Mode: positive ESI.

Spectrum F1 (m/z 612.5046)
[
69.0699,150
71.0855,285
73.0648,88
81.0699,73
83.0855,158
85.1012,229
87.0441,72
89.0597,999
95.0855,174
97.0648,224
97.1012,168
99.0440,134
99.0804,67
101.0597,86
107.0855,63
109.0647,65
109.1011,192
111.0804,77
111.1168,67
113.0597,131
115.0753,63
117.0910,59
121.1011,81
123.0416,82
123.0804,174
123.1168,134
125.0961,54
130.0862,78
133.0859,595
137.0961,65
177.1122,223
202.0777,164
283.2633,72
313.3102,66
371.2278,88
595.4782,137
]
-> [M+NH4]+ of C32H66O9; a weak lead is CCCCCCCCCCCCCCCCOCCOCCOCCOCCOCCOCCOCCOCCO or something close to it. It comes off at 12.0 min.
Fragment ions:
  69.0699 = C5H9+
  71.0855 = C5H11+
  73.0648 = C4H9O+
  81.0699 = C6H9+
  83.0855 = C6H11+
  85.1012 = C6H13+
  87.0441 = C4H7O2+
  95.0855 = C7H11+
  97.0648 = C6H9O+
  97.1012 = C7H13+
  99.0440 = C5H7O2+
  99.0804 = C6H11O+
  101.0597 = C5H9O2+
  107.0855 = C8H11+
  109.0647 = C7H9O+
  109.1011 = C8H13+
  111.0804 = C7H11O+
  111.1168 = C8H15+
  113.0597 = C6H9O2+
  115.0753 = C6H11O2+
  117.0910 = C6H13O2+
  123.1168 = C9H15+
  125.0961 = C8H13O+
  137.0961 = C9H13O+
  283.2633 = C18H35O2+
  313.3102 = C20H41O2+
  371.2278 = C16H35O9+
  595.4782 = C32H67O9+
Chance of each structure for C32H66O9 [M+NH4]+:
  51% CCCCCCCCCCCCCCCCOCCOCCOCCOCCOCCOCCOCCOCCO
  3% CCCCCCCCOCCOCCOCCOCCOCCOCCOCCOCCOCCCCCCCC
  46% other

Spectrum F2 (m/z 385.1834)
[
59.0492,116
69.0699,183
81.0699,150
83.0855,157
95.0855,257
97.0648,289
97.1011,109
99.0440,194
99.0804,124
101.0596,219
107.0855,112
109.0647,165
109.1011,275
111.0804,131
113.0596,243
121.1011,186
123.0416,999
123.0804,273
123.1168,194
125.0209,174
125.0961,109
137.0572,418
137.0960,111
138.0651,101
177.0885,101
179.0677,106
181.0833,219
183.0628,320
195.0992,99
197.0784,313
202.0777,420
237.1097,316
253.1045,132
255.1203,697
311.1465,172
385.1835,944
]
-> Best ion formula, uncertain: C17H30NaO8+. It comes off at 11.8 min.
Fragment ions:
  59.0492 = C3H7O+
  69.0699 = C5H9+
  81.0699 = C6H9+
  83.0855 = C6H11+
  95.0855 = C7H11+
  97.0648 = C6H9O+
  97.1011 = C7H13+
  99.0440 = C5H7O2+
  99.0804 = C6H11O+
  101.0596 = C5H9O2+
  107.0855 = C8H11+
  109.0647 = C7H9O+
  109.1011 = C8H13+
  111.0804 = C7H11O+
  113.0596 = C6H9O2+
  123.0416 = C5H8NaO2+
  123.1168 = C9H15+
  125.0209 = C4H6NaO3+
  125.0961 = C8H13O+
  137.0572 = C6H10NaO2+
  137.0960 = C9H13O+
  177.0885 = C9H14NaO2+
  179.0677 = C8H12NaO3+
  181.0833 = C8H14NaO3+
  183.0628 = C7H12NaO4+
  195.0992 = C9H16NaO3+
  197.0784 = C8H14NaO4+
  237.1097 = C11H18NaO4+
  253.1045 = C11H18NaO5+
  255.1203 = C11H20NaO5+
  311.1465 = C14H24NaO6+
  385.1835 = C17H30NaO8+ (precursor)

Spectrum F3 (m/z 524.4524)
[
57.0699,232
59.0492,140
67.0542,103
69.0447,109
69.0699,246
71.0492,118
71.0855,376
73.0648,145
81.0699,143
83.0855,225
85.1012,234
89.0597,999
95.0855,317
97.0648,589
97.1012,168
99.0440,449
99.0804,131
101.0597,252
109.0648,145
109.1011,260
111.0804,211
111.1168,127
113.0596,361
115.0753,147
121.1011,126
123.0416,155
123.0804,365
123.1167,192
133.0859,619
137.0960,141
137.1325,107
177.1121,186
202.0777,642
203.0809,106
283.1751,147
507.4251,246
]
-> [M+NH4]+ of C28H58O7; a weak lead is CCCCCCCCCCCCCCCCOCCOCCOCCOCCOCCOCCO or something close to it. It comes off at 12.0 min.
Fragment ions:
  57.0699 = C4H9+
  59.0492 = C3H7O+
  67.0542 = C5H7+
  69.0699 = C5H9+
  71.0492 = C4H7O+
  71.0855 = C5H11+
  73.0648 = C4H9O+
  81.0699 = C6H9+
  83.0855 = C6H11+
  85.1012 = C6H13+
  95.0855 = C7H11+
  97.0648 = C6H9O+
  97.1012 = C7H13+
  99.0440 = C5H7O2+
  99.0804 = C6H11O+
  101.0597 = C5H9O2+
  109.0648 = C7H9O+
  109.1011 = C8H13+
  111.0804 = C7H11O+
  111.1168 = C8H15+
  113.0596 = C6H9O2+
  115.0753 = C6H11O2+
  123.1167 = C9H15+
  137.0960 = C9H13O+
  137.1325 = C10H17+
  283.1751 = C12H27O7+
  507.4251 = C28H59O7+
Chance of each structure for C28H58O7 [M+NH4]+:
  30% CCCCCCCCCCCCCCCCOCCOCCOCCOCCOCCOCCO
  70% other

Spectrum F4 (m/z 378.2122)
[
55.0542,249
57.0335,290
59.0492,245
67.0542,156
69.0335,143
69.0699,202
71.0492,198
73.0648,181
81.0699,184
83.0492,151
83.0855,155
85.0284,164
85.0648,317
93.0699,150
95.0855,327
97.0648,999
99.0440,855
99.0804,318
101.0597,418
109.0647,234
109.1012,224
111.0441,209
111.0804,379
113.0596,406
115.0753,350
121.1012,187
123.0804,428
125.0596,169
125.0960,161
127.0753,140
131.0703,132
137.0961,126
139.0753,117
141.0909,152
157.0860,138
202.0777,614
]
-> C17H32NO8+; most likely C17H28O8 as [M+NH4]+. No structure assigned. It comes off at 12.0 min.
Fragment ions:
  55.0542 = C4H7+
  57.0335 = C3H5O+
  59.0492 = C3H7O+
  67.0542 = C5H7+
  69.0335 = C4H5O+
  69.0699 = C5H9+
  71.0492 = C4H7O+
  73.0648 = C4H9O+
  81.0699 = C6H9+
  83.0492 = C5H7O+
  83.0855 = C6H11+
  85.0284 = C4H5O2+
  85.0648 = C5H9O+
  93.0699 = C7H9+
  95.0855 = C7H11+
  97.0648 = C6H9O+
  99.0440 = C5H7O2+
  99.0804 = C6H11O+
  101.0597 = C5H9O2+
  109.0647 = C7H9O+
  109.1012 = C8H13+
  111.0441 = C6H7O2+
  111.0804 = C7H11O+
  113.0596 = C6H9O2+
  115.0753 = C6H11O2+
  125.0596 = C7H9O2+
  125.0960 = C8H13O+
  127.0753 = C7H11O2+
  131.0703 = C6H11O3+
  137.0961 = C9H13O+
  139.0753 = C8H11O2+
  141.0909 = C8H13O2+
  157.0860 = C8H13O3+
Chance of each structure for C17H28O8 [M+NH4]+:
  13% C(OCC(COCC1CO1)(COCC1CO1)COCC1CO1)C1CO1
  87% other

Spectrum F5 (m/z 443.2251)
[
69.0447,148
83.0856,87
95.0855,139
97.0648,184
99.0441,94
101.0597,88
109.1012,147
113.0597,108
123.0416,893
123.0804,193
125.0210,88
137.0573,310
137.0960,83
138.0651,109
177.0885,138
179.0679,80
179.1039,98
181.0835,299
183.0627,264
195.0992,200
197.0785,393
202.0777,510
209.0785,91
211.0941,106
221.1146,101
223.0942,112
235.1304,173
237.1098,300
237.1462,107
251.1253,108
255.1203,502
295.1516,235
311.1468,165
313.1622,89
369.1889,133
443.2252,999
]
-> C20H36NaO9+; most likely C20H36O9 as [M+Na]+. No structure assigned. It comes off at 12.1 min.
Fragment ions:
  83.0856 = C6H11+
  95.0855 = C7H11+
  97.0648 = C6H9O+
  99.0441 = C5H7O2+
  101.0597 = C5H9O2+
  109.1012 = C8H13+
  113.0597 = C6H9O2+
  123.0416 = C5H8NaO2+
  125.0210 = C4H6NaO3+
  137.0573 = C6H10NaO2+
  137.0960 = C9H13O+
  177.0885 = C9H14NaO2+
  179.0679 = C8H12NaO3+
  179.1039 = C9H16NaO2+
  181.0835 = C8H14NaO3+
  183.0627 = C7H12NaO4+
  195.0992 = C9H16NaO3+
  197.0785 = C8H14NaO4+
  209.0785 = C9H14NaO4+
  211.0941 = C9H16NaO4+
  221.1146 = C11H18NaO3+
  223.0942 = C10H16NaO4+
  235.1304 = C12H20NaO3+
  237.1098 = C11H18NaO4+
  237.1462 = C12H22NaO3+
  251.1253 = C12H20NaO4+
  255.1203 = C11H20NaO5+
  295.1516 = C14H24NaO5+
  311.1468 = C14H24NaO6+
  313.1622 = C14H26NaO6+
  369.1889 = C17H30NaO7+
  443.2252 = C20H36NaO9+ (precursor)

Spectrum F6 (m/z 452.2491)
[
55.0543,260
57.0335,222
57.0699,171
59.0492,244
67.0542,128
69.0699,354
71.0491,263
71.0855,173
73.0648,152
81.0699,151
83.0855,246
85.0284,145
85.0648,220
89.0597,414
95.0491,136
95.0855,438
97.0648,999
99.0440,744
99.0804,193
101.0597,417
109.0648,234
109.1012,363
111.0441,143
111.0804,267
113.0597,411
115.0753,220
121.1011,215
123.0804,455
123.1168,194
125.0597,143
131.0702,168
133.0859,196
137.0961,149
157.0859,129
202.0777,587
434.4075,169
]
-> Best ion formula, uncertain: C20H38NO10+. Another ion of the same compound would help confirm this. It comes off at 11.8 min.
Fragment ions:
  55.0543 = C4H7+
  57.0335 = C3H5O+
  57.0699 = C4H9+
  59.0492 = C3H7O+
  67.0542 = C5H7+
  69.0699 = C5H9+
  71.0491 = C4H7O+
  71.0855 = C5H11+
  73.0648 = C4H9O+
  81.0699 = C6H9+
  83.0855 = C6H11+
  85.0284 = C4H5O2+
  85.0648 = C5H9O+
  89.0597 = C4H9O2+
  95.0491 = C6H7O+
  95.0855 = C7H11+
  97.0648 = C6H9O+
  99.0440 = C5H7O2+
  99.0804 = C6H11O+
  101.0597 = C5H9O2+
  109.0648 = C7H9O+
  109.1012 = C8H13+
  111.0441 = C6H7O2+
  111.0804 = C7H11O+
  113.0597 = C6H9O2+
  115.0753 = C6H11O2+
  123.1168 = C9H15+
  125.0597 = C7H9O2+
  131.0702 = C6H11O3+
  133.0859 = C6H13O3+
  137.0961 = C9H13O+
  157.0859 = C8H13O3+

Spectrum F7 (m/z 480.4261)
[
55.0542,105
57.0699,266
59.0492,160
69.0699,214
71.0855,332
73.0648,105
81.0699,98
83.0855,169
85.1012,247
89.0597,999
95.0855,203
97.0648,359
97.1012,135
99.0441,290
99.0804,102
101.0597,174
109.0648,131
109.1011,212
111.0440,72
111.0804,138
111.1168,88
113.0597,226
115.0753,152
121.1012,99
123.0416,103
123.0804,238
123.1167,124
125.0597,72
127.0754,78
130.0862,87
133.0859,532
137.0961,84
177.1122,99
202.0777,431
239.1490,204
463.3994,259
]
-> [M+NH4]+ of C26H54O6; a weak lead is 2-[2-[2-[2-(2-hexadecoxyethoxy)ethoxy]ethoxy]ethoxy]ethanol, CCCCCCCCCCCCCCCCOCCOCCOCCOCCOCCO or something close to it. It comes off at 12.0 min.
Fragment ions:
  55.0542 = C4H7+
  57.0699 = C4H9+
  59.0492 = C3H7O+
  69.0699 = C5H9+
  71.0855 = C5H11+
  73.0648 = C4H9O+
  81.0699 = C6H9+
  83.0855 = C6H11+
  85.1012 = C6H13+
  95.0855 = C7H11+
  97.0648 = C6H9O+
  97.1012 = C7H13+
  99.0441 = C5H7O2+
  99.0804 = C6H11O+
  101.0597 = C5H9O2+
  109.0648 = C7H9O+
  109.1011 = C8H13+
  111.0440 = C6H7O2+
  111.0804 = C7H11O+
  111.1168 = C8H15+
  113.0597 = C6H9O2+
  115.0753 = C6H11O2+
  123.1167 = C9H15+
  125.0597 = C7H9O2+
  127.0754 = C7H11O2+
  137.0961 = C9H13O+
  239.1490 = C10H23O6+
  463.3994 = C26H55O6+
Chance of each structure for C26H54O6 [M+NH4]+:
  41% 2-[2-[2-[2-(2-hexadecoxyethoxy)ethoxy]ethoxy]ethoxy]ethanol, CCCCCCCCCCCCCCCCOCCOCCOCCOCCOCCO
  59% other

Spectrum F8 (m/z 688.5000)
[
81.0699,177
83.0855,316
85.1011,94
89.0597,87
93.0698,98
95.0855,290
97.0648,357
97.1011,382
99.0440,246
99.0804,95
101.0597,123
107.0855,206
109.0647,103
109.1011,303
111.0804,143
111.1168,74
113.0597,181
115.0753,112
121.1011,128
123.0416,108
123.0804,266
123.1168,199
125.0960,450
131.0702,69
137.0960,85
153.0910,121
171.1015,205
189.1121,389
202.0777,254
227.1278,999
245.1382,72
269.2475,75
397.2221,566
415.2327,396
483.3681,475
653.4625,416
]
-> Best ion formula, uncertain: C37H70NO10+. It comes off at 11.8 min.
Fragment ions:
  81.0699 = C6H9+
  83.0855 = C6H11+
  85.1011 = C6H13+
  93.0698 = C7H9+
  95.0855 = C7H11+
  97.0648 = C6H9O+
  97.1011 = C7H13+
  99.0440 = C5H7O2+
  99.0804 = C6H11O+
  101.0597 = C5H9O2+
  107.0855 = C8H11+
  109.0647 = C7H9O+
  109.1011 = C8H13+
  111.0804 = C7H11O+
  111.1168 = C8H15+
  113.0597 = C6H9O2+
  115.0753 = C6H11O2+
  123.1168 = C9H15+
  125.0960 = C8H13O+
  131.0702 = C6H11O3+
  137.0960 = C9H13O+
  153.0910 = C9H13O2+
  171.1015 = C9H15O3+
  189.1121 = C9H17O4+
  227.1278 = C12H19O4+
  245.1382 = C12H21O5+
  269.2475 = C17H33O2+
  415.2327 = C21H35O8+
  483.3681 = C28H51O6+
  653.4625 = C37H65O9+

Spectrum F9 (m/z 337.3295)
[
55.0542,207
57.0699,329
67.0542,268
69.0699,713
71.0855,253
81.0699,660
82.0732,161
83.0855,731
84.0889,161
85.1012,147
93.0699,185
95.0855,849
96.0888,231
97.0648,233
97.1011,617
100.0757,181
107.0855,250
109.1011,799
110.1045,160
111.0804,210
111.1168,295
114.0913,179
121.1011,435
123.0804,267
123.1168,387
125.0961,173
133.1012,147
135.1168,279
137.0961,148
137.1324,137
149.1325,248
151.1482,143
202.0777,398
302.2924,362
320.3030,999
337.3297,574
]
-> Best ion formula, uncertain: C22H42NO+. The selected precursor is its M+1 isotope peak. It comes off at 11.9 min.

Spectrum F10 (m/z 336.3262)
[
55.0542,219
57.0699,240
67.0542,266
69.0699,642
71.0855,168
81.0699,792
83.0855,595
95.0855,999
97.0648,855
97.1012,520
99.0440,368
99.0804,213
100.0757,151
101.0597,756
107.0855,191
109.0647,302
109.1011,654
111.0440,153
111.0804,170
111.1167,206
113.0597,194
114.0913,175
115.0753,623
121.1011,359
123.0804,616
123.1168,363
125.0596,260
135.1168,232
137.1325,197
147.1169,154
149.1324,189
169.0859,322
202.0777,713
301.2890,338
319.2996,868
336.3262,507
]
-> C22H42NO+; most likely C22H41NO as [M+H]+. No structure assigned. It comes off at 12.0 min.
Fragment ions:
  55.0542 = C4H7+
  57.0699 = C4H9+
  67.0542 = C5H7+
  69.0699 = C5H9+
  71.0855 = C5H11+
  81.0699 = C6H9+
  83.0855 = C6H11+
  95.0855 = C7H11+
  97.0648 = C6H9O+
  97.1012 = C7H13+
  99.0804 = C6H11O+
  100.0757 = C5H10NO+
  107.0855 = C8H11+
  109.0647 = C7H9O+
  109.1011 = C8H13+
  111.0804 = C7H11O+
  111.1167 = C8H15+
  114.0913 = C6H12NO+
  123.1168 = C9H15+
  135.1168 = C10H15+
  137.1325 = C10H17+
  147.1169 = C11H15+
  149.1324 = C11H17+
  301.2890 = C22H37+
  319.2996 = C22H39O+
  336.3262 = C22H42NO+ (precursor)

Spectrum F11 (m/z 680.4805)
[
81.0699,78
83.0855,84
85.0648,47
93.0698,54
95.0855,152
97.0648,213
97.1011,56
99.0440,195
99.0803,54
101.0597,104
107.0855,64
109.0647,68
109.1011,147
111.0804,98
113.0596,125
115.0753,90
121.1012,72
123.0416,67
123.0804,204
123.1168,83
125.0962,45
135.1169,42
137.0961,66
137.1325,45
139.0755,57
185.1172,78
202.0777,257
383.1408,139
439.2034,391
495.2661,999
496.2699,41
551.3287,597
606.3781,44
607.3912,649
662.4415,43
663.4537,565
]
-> Best ion formula, uncertain: C42H67NO4P+. It comes off at 11.9 min.
Fragment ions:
  81.0699 = C6H9+
  83.0855 = C6H11+
  85.0648 = C5H9O+
  93.0698 = C7H9+
  95.0855 = C7H11+
  97.0648 = C6H9O+
  97.1011 = C7H13+
  99.0803 = C6H11O+
  107.0855 = C8H11+
  109.0647 = C7H9O+
  109.1011 = C8H13+
  111.0804 = C7H11O+
  123.1168 = C9H15+
  125.0962 = C8H13O+
  135.1169 = C10H15+
  137.0961 = C9H13O+
  137.1325 = C10H17+
  383.1408 = C22H24O4P+
  439.2034 = C26H32O4P+
  495.2661 = C30H40O4P+
  551.3287 = C34H48O4P+
  607.3912 = C38H56O4P+
  663.4537 = C42H64O4P+

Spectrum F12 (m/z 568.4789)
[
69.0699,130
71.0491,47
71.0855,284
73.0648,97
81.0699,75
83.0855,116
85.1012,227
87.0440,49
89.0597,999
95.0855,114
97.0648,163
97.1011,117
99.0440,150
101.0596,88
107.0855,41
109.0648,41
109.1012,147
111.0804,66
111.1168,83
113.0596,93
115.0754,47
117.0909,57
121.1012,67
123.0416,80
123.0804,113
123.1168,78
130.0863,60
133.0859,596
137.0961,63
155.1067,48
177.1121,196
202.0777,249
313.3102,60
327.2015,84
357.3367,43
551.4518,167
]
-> C30H66NO8+; most likely C30H62O8 as [M+NH4]+. No structure assigned. It comes off at 12.0 min.
Fragment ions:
  69.0699 = C5H9+
  71.0491 = C4H7O+
  71.0855 = C5H11+
  73.0648 = C4H9O+
  81.0699 = C6H9+
  83.0855 = C6H11+
  85.1012 = C6H13+
  87.0440 = C4H7O2+
  95.0855 = C7H11+
  97.0648 = C6H9O+
  97.1011 = C7H13+
  99.0440 = C5H7O2+
  101.0596 = C5H9O2+
  107.0855 = C8H11+
  109.0648 = C7H9O+
  109.1012 = C8H13+
  111.0804 = C7H11O+
  111.1168 = C8H15+
  113.0596 = C6H9O2+
  115.0754 = C6H11O2+
  117.0909 = C6H13O2+
  123.1168 = C9H15+
  137.0961 = C9H13O+
  155.1067 = C9H15O2+
  327.2015 = C14H31O8+
  551.4518 = C30H63O8+
Chance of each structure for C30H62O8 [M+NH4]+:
  40% CCCCCCCCCCCCCCCCOCCOCCOCCOCCOCCOCCOCCO
  5% CCCCCCCCOCCOCCOCCOCCOCCOCCOCCOCCCCCCCC
  55% other

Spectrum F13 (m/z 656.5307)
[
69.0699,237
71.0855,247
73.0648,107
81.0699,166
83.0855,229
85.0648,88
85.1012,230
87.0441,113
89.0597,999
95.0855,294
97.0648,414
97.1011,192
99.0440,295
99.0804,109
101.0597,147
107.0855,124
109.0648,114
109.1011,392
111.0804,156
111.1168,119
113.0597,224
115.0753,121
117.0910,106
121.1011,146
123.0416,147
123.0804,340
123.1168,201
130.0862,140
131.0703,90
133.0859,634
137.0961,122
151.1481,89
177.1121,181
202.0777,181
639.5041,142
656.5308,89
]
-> C34H74NO10+; most likely C34H70O10 as [M+NH4]+. No structure assigned. It comes off at 12.0 min.
Fragment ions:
  69.0699 = C5H9+
  71.0855 = C5H11+
  73.0648 = C4H9O+
  81.0699 = C6H9+
  83.0855 = C6H11+
  85.0648 = C5H9O+
  85.1012 = C6H13+
  87.0441 = C4H7O2+
  95.0855 = C7H11+
  97.0648 = C6H9O+
  97.1011 = C7H13+
  99.0440 = C5H7O2+
  99.0804 = C6H11O+
  101.0597 = C5H9O2+
  107.0855 = C8H11+
  109.0648 = C7H9O+
  109.1011 = C8H13+
  111.0804 = C7H11O+
  111.1168 = C8H15+
  113.0597 = C6H9O2+
  115.0753 = C6H11O2+
  117.0910 = C6H13O2+
  123.1168 = C9H15+
  131.0703 = C6H11O3+
  137.0961 = C9H13O+
  151.1481 = C11H19+
  639.5041 = C34H71O10+
  656.5308 = C34H74NO10+ (precursor)

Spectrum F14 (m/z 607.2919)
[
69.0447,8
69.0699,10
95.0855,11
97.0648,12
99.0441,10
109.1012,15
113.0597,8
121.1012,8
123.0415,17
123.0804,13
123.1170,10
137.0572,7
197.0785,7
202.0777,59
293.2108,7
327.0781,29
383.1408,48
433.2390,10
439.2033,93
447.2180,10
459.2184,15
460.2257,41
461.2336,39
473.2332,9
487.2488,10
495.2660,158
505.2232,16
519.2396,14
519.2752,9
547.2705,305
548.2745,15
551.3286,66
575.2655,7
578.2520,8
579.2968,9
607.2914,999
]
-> C36H39N4O5+; most likely C36H38N4O5 as [M+H]+. No structure assigned. A better scan would help confirm this. It comes off at 11.8 min.
Fragment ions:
  109.1012 = C8H13+
  383.1408 = C27H17N3+•
  439.2033 = C31H25N3+•
  459.2184 = C30H27N4O+
  461.2336 = C30H29N4O+
  495.2660 = C35H33N3+•
  505.2232 = C31H29N4O3+
  519.2396 = C32H31N4O3+
  547.2705 = C34H35N4O3+
  607.2914 = C36H39N4O5+ (precursor)

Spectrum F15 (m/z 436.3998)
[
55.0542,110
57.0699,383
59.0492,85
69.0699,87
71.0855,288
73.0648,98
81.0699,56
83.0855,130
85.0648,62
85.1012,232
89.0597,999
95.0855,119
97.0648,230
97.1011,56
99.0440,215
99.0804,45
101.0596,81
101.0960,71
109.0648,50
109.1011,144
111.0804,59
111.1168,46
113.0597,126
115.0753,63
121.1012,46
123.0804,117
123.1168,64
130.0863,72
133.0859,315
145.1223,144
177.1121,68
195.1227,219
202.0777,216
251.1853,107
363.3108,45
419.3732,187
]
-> [M+NH4]+ of C24H50O5; a weak lead is 2-[2-[2-(2-hexadecoxyethoxy)ethoxy]ethoxy]ethanol, CCCCCCCCCCCCCCCCOCCOCCOCCOCCO or something close to it. It comes off at 12.0 min.
Fragment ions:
  55.0542 = C4H7+
  57.0699 = C4H9+
  59.0492 = C3H7O+
  69.0699 = C5H9+
  71.0855 = C5H11+
  73.0648 = C4H9O+
  81.0699 = C6H9+
  83.0855 = C6H11+
  85.0648 = C5H9O+
  85.1012 = C6H13+
  95.0855 = C7H11+
  97.0648 = C6H9O+
  97.1011 = C7H13+
  99.0440 = C5H7O2+
  99.0804 = C6H11O+
  101.0596 = C5H9O2+
  101.0960 = C6H13O+
  109.0648 = C7H9O+
  109.1011 = C8H13+
  111.0804 = C7H11O+
  111.1168 = C8H15+
  113.0597 = C6H9O2+
  115.0753 = C6H11O2+
  123.1168 = C9H15+
  145.1223 = C8H17O2+
  195.1227 = C8H19O5+
  251.1853 = C12H27O5+
  363.3108 = C20H43O5+
  419.3732 = C24H51O5+
Chance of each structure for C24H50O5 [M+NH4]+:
  43% 2-[2-[2-(2-hexadecoxyethoxy)ethoxy]ethoxy]ethanol, CCCCCCCCCCCCCCCCOCCOCCOCCOCCO
  57% other

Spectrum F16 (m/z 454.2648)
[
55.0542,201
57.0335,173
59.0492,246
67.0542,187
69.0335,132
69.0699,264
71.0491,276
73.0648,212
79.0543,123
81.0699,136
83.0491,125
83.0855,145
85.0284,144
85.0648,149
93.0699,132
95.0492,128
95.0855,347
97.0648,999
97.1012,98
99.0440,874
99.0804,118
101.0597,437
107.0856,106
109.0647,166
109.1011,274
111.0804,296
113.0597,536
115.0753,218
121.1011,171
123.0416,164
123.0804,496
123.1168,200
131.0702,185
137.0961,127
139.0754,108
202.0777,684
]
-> C20H40NO10+; most likely C20H36O10 as [M+NH4]+. No structure assigned. It comes off at 11.9 min.
Fragment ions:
  55.0542 = C4H7+
  57.0335 = C3H5O+
  59.0492 = C3H7O+
  67.0542 = C5H7+
  69.0335 = C4H5O+
  69.0699 = C5H9+
  71.0491 = C4H7O+
  73.0648 = C4H9O+
  79.0543 = C6H7+
  81.0699 = C6H9+
  83.0491 = C5H7O+
  83.0855 = C6H11+
  85.0284 = C4H5O2+
  85.0648 = C5H9O+
  93.0699 = C7H9+
  95.0492 = C6H7O+
  95.0855 = C7H11+
  97.0648 = C6H9O+
  97.1012 = C7H13+
  99.0440 = C5H7O2+
  99.0804 = C6H11O+
  101.0597 = C5H9O2+
  107.0856 = C8H11+
  109.0647 = C7H9O+
  109.1011 = C8H13+
  111.0804 = C7H11O+
  113.0597 = C6H9O2+
  115.0753 = C6H11O2+
  123.1168 = C9H15+
  131.0702 = C6H11O3+
  137.0961 = C9H13O+
  139.0754 = C8H11O2+

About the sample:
Source given for the study: environmental samples
Sample: method: laboratory 19; extract: PPL solid-phase extraction; material: algae extract 15% in marine DOM
Dataset: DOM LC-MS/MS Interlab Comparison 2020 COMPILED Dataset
